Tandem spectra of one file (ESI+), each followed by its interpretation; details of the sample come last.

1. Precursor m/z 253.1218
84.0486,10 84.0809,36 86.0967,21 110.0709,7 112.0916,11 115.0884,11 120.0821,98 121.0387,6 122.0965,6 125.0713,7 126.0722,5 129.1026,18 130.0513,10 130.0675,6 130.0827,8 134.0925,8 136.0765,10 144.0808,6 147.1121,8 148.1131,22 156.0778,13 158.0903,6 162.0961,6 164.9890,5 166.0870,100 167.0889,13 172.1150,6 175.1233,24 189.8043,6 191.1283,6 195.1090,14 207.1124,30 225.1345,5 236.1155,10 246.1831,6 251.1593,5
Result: Small ions: 148.1131 C10H14N+, 144.0808 C10H10N+, 122.0965 C8H12N+, 120.0821 C8H10N+, 110.0709 C5H8N3+, 86.0967 C5H12N+, 84.0809 C5H10N+. Formula: undetermined. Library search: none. Eluted at 1.0 min.

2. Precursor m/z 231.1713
84.0823,13 86.0970,100[C5H12N+] 87.1000,8 110.0707,7 129.1018,4[C6H13N2O+] 185.1664,4[C10H21N2O+ loss of CH2O2] 231.1704,18[C11H23N2O3+ precursor]
Result: Likely formula C11H22N2O3 ([M+H]+, ion C11H23N2O3+). Likely class: Carboxylic acids and derivatives. (p = 0.98). Eluted at 1.0 min.
Candidates for C11H22N2O3 [M+H]+, with the chance of each: CCCCNCC(=O)NC(C(=O)O)C(C)C: 0.06 | Leucylvaline, CC(C)CC(N)C(=O)NC(C(=O)O)C(C)C: 0.04 | none of these: 0.90

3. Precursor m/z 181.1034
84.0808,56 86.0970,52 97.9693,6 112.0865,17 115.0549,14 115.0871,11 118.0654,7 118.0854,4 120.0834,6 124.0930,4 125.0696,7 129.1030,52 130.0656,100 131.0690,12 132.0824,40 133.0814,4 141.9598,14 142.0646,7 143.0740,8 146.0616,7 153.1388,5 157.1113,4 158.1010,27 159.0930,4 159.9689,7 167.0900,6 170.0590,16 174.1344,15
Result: Small ions: 115.0549 C9H7+. Formula: undetermined. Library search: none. Eluted at 1.0 min.

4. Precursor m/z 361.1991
84.0810,18[C5H10N+] 85.0834,2 86.0965,14[C5H12N+] 101.1075,2[C5H13N2+] 110.0720,3[C5H8N3+] 112.0871,4[C5H10N3+] 115.0848,2 116.0706,3[C5H10NO2+] 118.0652,3[C8H8N+] 118.0892,3 129.1030,38[C6H13N2O+] 130.0652,3[C9H8N+] 130.1026,6 132.1009,3 144.0815,3[C10H10N+] 146.0595,3 156.0763,2 157.1116,3 158.0924,2[C6H12N3O2+] 159.0925,2[C10H11N2+] 175.1221,15 183.1499,4[C10H19N2O+] 185.1643,5 188.0714,4[C11H10NO2+] 199.1818,8 213.1581,5 227.1779,4 228.1725,9 231.1726,3 242.1873,2 302.1525,4[C16H20N3O3+ loss of CH5N3] 344.1759,8 345.1720,4 359.2150,2 359.2664,20 361.1991,100[C17H25N6O3+ precursor]
Result: Tentative composition C17H25N6O3+. (p = 0.51). Eluted at 1.0 min.
Candidates for C17H24N6O3 [M+H]+, with the chance of each: N=C(N)NCCCC(N)C(=O)NC(Cc1c[nH]c2ccccc12)C(=O)O: 0.43 | none of these: 0.57

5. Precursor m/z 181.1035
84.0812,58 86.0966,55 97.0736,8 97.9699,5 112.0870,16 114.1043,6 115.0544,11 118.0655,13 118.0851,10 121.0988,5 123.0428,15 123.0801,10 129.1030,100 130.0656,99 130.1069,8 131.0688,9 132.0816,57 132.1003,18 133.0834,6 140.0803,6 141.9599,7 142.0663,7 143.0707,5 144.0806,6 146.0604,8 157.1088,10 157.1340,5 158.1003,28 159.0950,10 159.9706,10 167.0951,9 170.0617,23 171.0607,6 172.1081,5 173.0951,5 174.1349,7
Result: Formula: undetermined. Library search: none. Eluted at 1.1 min.

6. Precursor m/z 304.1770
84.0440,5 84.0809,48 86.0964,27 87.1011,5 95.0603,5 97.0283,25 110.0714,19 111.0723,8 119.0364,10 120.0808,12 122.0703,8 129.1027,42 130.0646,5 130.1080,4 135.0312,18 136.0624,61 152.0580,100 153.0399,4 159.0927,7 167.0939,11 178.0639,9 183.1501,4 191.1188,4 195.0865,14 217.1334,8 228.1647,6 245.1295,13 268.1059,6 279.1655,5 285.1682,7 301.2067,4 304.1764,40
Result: Tentative composition C14H26NO6+. The call may need more than this one scan. Eluted at 1.1 min.

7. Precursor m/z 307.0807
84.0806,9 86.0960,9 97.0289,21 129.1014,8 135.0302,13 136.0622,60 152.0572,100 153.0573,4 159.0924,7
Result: Small ions: 159.0924 C10H11N2+, 86.0960 C5H12N+, 84.0806 C5H10N+. Formula: undetermined. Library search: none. Eluted at 1.1 min.

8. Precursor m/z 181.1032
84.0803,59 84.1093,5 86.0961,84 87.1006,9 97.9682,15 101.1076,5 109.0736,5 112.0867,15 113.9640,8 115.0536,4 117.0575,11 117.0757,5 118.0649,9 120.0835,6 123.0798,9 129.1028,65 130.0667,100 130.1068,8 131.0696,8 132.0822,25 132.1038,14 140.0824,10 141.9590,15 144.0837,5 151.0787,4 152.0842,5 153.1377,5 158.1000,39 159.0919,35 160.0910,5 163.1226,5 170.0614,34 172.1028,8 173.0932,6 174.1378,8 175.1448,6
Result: Formula: undetermined. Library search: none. Eluted at 1.1 min.

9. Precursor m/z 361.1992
84.0451,5[C4H6NO+] 84.0810,48[C5H10N+] 86.0970,26[C5H12N+] 98.0576,5 108.0718,4 110.0715,10[C5H8N3+] 112.0873,7[C5H10N3+] 115.0854,5 116.0706,7[C5H10NO2+] 118.0667,3 118.0884,11 129.1028,67[C6H13N2O+] 130.0478,7 130.0679,9 130.1039,8 132.0823,4 137.0734,4 148.0612,6[C6H6N5+] 155.0832,7 157.1106,4 175.1183,20 183.1483,5 185.1654,5[C10H21N2O+] 188.0678,5 199.1804,9 200.1855,4 213.1635,7 227.1741,5 228.1736,12 247.1274,5 302.1527,5[C16H20N3O3+ loss of CH5N3] 344.1761,13 345.1585,3 353.1901,3 359.2665,37 361.1998,100[C17H25N6O3+ precursor]
Result: Tentative composition C17H25N6O3+. (p = 0.51). Eluted at 1.1 min.
Candidates for C17H24N6O3 [M+H]+, with the chance of each: N=C(N)NCCCC(N)C(=O)NC(Cc1c[nH]c2ccccc12)C(=O)O: 0.43 | none of these: 0.57

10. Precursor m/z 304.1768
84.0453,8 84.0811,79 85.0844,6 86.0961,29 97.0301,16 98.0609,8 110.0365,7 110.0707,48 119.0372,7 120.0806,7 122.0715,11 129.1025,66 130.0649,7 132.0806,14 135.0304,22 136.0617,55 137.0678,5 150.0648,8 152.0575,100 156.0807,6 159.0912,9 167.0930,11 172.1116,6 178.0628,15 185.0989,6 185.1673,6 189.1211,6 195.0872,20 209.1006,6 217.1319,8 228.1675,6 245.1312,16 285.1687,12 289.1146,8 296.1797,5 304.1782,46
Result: Small ions: 156.0807 C11H10N+, 132.0806 C9H10N+, 130.0649 C9H8N+, 120.0806 C8H10N+, 98.0609 C5H8NO+, 86.0961 C5H12N+, 84.0811 C5H10N+, 84.0453 C4H6NO+. Formula: undetermined. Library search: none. Eluted at 1.1 min.

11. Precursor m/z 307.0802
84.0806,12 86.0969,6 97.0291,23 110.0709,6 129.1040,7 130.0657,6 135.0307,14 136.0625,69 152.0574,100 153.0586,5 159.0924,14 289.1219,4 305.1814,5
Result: Small ions: 159.0924 C10H11N2+, 130.0657 C9H8N+, 110.0709 C5H8N3+, 97.0291 C5H5O2+, 86.0969 C5H12N+, 84.0806 C5H10N+. Formula: undetermined. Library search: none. Eluted at 1.1 min.

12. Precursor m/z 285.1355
76.0397,4[C2H6NO2+] 81.0444,3[C4H5N2+] 82.0528,7 83.0580,5 84.0812,45[C5H10N+] 86.0962,20[C5H12N+] 95.0582,4 97.0756,6[C5H9N2+] 110.0712,84[C5H8N3+] 111.0572,4 120.0817,26[C8H10N+] 121.0392,4[C6H5N2O+] 129.1041,28 130.0669,6 136.0628,9[C7H8N2O+•] 138.0722,4 166.0609,10[C7H8N3O2+] 186.0870,4 205.1394,4 212.1178,15[C13H14N3+ loss of C2H3NO2] 220.1061,5 238.1177,9 240.1414,4 248.1749,3 254.0906,3 255.1462,6 257.1437,13 266.1449,6 285.1360,100[C15H17N4O2+ precursor]
Result: [M+H]+ of C15H16N4O2; a weak lead is CYCLO(-HIS-PHE), O=C1NC(Cc2cnc[nH]2)C(=O)NC1Cc1ccccc1 or something close to it. This scan alone may not settle the call. (p = 0.55). Eluted at 1.1 min.
Candidates for C15H16N4O2 [M+H]+, with the chance of each: CYCLO(-HIS-PHE), O=C1NC(Cc2cnc[nH]2)C(=O)NC1Cc1ccccc1: 0.55 | none of these: 0.45

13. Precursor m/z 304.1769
76.0400,8[C2H6NO2+] 84.0805,83[C5H10N+] 85.0276,9 86.0977,41[C5H12N+] 91.0537,14[C7H7+] 95.0610,11[C5H7N2+] 97.0287,13[C5H5O2+] 98.0605,20[C5H8NO+] 102.0554,8[C4H8NO2+] 110.0710,68[C5H8N3+] 120.0803,21[C8H10N+] 122.0709,22[C6H8N3+] 129.1018,76[C6H13N2O+] 130.0481,12 135.0310,16[C5H3N4O+] 136.0632,59 144.0816,11[C10H10N+] 152.0566,87[C5H6N5O+] 153.0394,8 159.0938,21 167.0947,30[C9H13NO2+•] 172.1088,9[C7H14N3O2+] 175.0898,9 178.0612,18[C8H8N3O2+] 186.1231,9[C8H16N3O2+] 186.1664,8 191.1051,8 195.0892,24[C8H11N4O2+] 200.1046,15 217.1366,18 228.1676,8 245.1281,44 258.1523,8 285.1716,17 289.1228,8 304.1774,100[C15H22N5O2+ precursor]
Result: [M+H]+ of C15H21N5O2; a weak lead is N=C(N)NCCCC1NC(=O)C(Cc2ccccc2)NC1=O or something close to it. This scan alone may not settle the call. (p = 0.65). Eluted at 1.1 min.
Candidates for C15H21N5O2 [M+H]+, with the chance of each: N=C(N)NCCCC1NC(=O)C(Cc2ccccc2)NC1=O: 0.65 | none of these: 0.35

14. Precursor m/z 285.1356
82.0531,4 84.0441,4[C4H6NO+] 84.0813,24[C5H10N+] 86.0972,19[C5H12N+] 103.0540,4[C8H7+] 110.0710,70[C5H8N3+] 111.0727,5 112.0880,4[C5H10N3+] 114.1007,4 115.0546,5[C9H7+] 120.0811,30[C8H10N+] 129.1028,32 130.0662,6[C9H8N+] 136.0628,6 136.0730,6 151.0835,4 155.0871,3 157.1101,8 163.0996,4 166.0621,6[C7H8N3O2+] 185.1134,5 185.1629,5 190.0967,3 207.0874,4[C9H11N4O2+ loss of C6H6] 212.1204,14 220.1111,5 238.1202,7 241.1286,4 244.1452,3 253.0938,5 257.1365,8 258.1500,5 268.1071,6 269.1050,4[C14H13N4O2+ loss of CH4] 280.1637,4 285.1358,100[C15H17N4O2+ precursor]
Result: [M+H]+ of C15H16N4O2; a weak lead is CYCLO(-HIS-PHE), O=C1NC(Cc2cnc[nH]2)C(=O)NC1Cc1ccccc1 or something close to it. This scan alone may not settle the call. (p = 0.56). Eluted at 1.1 min.
Candidates for C15H16N4O2 [M+H]+, with the chance of each: CYCLO(-HIS-PHE), O=C1NC(Cc2cnc[nH]2)C(=O)NC1Cc1ccccc1: 0.56 | none of these: 0.44

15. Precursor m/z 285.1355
83.0608,5[C4H7N2+] 84.0455,2[C4H6NO+] 84.0813,23[C5H10N+] 85.0852,2 86.0975,31[C5H12N+] 93.0457,4[C5H5N2+] 98.0605,3[C5H8NO+] 102.0560,2[C4H8NO2+] 105.0703,3[C8H9+] 109.0656,3[C7H9O+] 110.0714,45[C5H8N3+] 119.0335,4 120.0807,20[C8H10N+] 121.0848,3 129.1024,14 130.0574,3 136.0816,3 147.1138,3 166.0606,5[C7H8N3O2+] 175.1157,3 185.1635,8 196.0760,2[C13H10NO+ loss of C2H7N3O] 207.0890,3[C9H11N4O2+ loss of C6H6] 208.1413,2 212.1188,17[C13H14N3+ loss of C2H3NO2] 213.1601,4 220.1143,2 227.1367,3 238.1134,3 244.1661,3 248.1486,2 253.1279,4 257.1414,11[C14H17N4O+ loss of CO] 266.1386,7 268.1095,5[C15H14N3O2+ loss of NH3] 285.1358,100[C15H17N4O2+ precursor]
Result: [M+H]+ of C15H16N4O2; a weak lead is CYCLO(-HIS-PHE), O=C1NC(Cc2cnc[nH]2)C(=O)NC1Cc1ccccc1 or something close to it. Likely class: Carboxylic acids and derivatives. This scan alone may not settle the call. (p = 0.57). Eluted at 1.1 min.
Candidates for C15H16N4O2 [M+H]+, with the chance of each: CYCLO(-HIS-PHE), O=C1NC(Cc2cnc[nH]2)C(=O)NC1Cc1ccccc1: 0.57 | none of these: 0.43

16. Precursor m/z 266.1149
84.0444,15[C4H6NO+] 84.0810,38[C5H10N+] 86.0975,14[C5H12N+] 87.0990,5 93.0440,4[C5H5N2+] 95.0604,9[C5H7N2+] 103.0565,4 106.0274,6 110.0718,12[C5H8N3+] 115.0858,5 118.0657,4[C8H8N+] 120.0819,17[C8H10N+] 124.0385,4 129.1023,14[C6H13N2O+] 136.0617,8[C4H10NO4+] 144.0826,16 146.0613,6[C9H8NO+] 156.0777,7[C6H10N3O2+] 164.0797,7 175.0874,5[C10H11N2O+ loss of C2H5NO3] 176.0847,8[C11H12O2+•] 177.0913,8[C11H13O2+ loss of CH3N3O2] 188.0715,9[C11H10NO2+ loss of CH6N2O2] 190.0968,20 192.1184,7 202.0991,47[C11H12N3O+ loss of CH2O2 + H2O] 203.1023,5 205.1392,4 219.1184,4 220.1097,23[C11H14N3O2+ loss of CH2O2] 236.1054,12 239.1312,4 247.1222,6 248.1041,51[C12H14N3O3+ loss of H2O] 249.1066,7 266.1142,100[C12H16N3O4+ precursor]
Result: Likely formula C12H15N3O4 ([M+H]+, ion C12H16N3O4+). (p = 0.84). Eluted at 1.1 min.

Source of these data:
Mass spectrometer: maXis
Run type: blank
Method: maXis
Title: UCSF E lenta cultures of 30 isolates
